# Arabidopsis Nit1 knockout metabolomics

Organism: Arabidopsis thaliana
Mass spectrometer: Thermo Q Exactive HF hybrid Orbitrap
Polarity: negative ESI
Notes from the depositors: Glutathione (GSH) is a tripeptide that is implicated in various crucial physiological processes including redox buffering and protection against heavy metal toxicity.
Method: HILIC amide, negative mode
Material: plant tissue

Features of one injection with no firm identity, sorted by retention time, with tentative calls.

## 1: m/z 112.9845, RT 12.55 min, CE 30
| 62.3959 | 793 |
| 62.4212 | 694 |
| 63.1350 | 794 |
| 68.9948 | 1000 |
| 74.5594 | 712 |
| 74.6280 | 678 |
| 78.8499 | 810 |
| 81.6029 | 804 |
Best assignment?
Ion formula C2F3O2-; adduct and structure open. This scan alone may not settle the call. Some main peaks are unassigned, so the spectrum may be mixed.

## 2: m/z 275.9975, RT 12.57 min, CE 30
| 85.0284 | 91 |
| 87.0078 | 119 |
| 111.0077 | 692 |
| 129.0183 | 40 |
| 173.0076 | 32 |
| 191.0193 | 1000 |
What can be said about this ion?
Candidate ion formulas, none certain: C9H10NO5S2- (score 0.19, explains 91%).

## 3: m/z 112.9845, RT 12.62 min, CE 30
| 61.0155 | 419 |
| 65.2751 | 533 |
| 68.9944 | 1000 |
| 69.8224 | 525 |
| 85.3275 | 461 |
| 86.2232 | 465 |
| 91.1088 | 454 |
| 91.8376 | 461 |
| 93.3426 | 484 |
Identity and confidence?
Ion formula C2F3O2-; adduct and structure open. This scan alone may not settle the call. Some main peaks are unassigned, so the spectrum may be mixed.

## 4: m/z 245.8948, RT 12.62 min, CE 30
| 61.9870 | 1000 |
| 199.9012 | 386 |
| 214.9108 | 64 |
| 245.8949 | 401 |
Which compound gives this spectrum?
Likely inorganic or metal-containing ion. This scan alone may not settle the call. (p = 0.78)

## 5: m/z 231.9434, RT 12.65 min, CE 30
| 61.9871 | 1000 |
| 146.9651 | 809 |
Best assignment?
Likely inorganic or metal-containing ion. (p = 0.80)

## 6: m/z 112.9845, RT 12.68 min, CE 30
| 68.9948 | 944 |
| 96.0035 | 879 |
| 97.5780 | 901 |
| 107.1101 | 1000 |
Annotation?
Ion formula C2F3O2-; adduct and structure open. This scan alone may not settle the call. Some main peaks are unassigned, so the spectrum may be mixed.

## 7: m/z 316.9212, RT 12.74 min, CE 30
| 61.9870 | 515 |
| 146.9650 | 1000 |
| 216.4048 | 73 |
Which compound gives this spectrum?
Reads as salt cluster ion (N4O12Na3-). This scan alone may not settle the call. (p = 0.90)

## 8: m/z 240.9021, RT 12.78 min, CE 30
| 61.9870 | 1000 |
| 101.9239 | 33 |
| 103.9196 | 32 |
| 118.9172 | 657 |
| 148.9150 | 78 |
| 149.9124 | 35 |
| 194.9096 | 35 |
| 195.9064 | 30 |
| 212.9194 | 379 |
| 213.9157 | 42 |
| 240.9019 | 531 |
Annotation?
Likely inorganic or metal-containing ion. (p = 0.80)

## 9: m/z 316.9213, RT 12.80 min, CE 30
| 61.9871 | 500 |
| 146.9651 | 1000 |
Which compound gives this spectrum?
Reads as salt cluster ion (N4O12Na3-). This scan alone may not settle the call. (p = 0.88)

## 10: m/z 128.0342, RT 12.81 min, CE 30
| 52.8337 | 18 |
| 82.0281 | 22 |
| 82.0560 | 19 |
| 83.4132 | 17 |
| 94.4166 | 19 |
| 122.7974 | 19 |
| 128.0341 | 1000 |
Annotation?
Ion formula probably C5H6NO3-. This scan alone may not settle the call.

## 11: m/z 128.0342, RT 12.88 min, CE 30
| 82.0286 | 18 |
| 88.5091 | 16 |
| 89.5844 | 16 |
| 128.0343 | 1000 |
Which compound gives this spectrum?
Ion formula probably C5H6NO3-. This scan alone may not settle the call.

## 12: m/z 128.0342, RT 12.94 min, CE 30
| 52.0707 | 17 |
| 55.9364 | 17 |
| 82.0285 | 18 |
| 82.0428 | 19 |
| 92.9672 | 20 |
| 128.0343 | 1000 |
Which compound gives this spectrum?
Ion formula probably C5H6NO3-.

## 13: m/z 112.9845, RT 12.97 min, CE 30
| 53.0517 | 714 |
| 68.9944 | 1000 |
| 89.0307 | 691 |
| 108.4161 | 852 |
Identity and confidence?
Likely Trifluoroacetic acid, O=C(O)C(F)(F)F (C2HF3O2, [M-H]-). Some main peaks are unassigned, so the spectrum may be mixed.

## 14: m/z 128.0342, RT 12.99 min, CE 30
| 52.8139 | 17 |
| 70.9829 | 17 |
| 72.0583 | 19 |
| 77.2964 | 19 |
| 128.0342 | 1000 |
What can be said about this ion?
Ion formula C5H6NO3-; adduct and structure open. This scan alone may not settle the call.

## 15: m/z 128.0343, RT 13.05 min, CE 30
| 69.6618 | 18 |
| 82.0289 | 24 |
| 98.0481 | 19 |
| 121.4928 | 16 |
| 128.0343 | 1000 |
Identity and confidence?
Ion formula C5H6NO3-; adduct and structure open. This scan alone may not settle the call.
